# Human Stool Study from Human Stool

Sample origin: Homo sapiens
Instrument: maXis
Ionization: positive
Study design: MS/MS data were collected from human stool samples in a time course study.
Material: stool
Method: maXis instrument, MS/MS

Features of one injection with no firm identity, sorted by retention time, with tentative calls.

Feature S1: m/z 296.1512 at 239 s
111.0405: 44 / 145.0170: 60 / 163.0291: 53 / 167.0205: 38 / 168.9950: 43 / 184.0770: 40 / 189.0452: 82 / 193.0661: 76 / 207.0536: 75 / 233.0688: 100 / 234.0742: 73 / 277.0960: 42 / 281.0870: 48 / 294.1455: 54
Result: Unassigned.

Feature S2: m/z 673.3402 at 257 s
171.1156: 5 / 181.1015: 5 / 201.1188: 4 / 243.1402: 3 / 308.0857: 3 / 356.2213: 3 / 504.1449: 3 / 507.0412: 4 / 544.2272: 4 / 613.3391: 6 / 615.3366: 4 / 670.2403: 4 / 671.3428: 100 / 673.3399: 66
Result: Ion formula probably C28H58KO15+. Another ion of the same compound would help confirm this.

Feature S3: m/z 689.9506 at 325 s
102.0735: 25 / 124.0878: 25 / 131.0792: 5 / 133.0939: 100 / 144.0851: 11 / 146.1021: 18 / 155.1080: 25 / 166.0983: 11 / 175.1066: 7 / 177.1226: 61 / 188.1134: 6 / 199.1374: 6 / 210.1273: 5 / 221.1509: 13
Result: Low-mass fragments fit 155.1080 C9H15O2+, 131.0792 C5H11N2O2+.
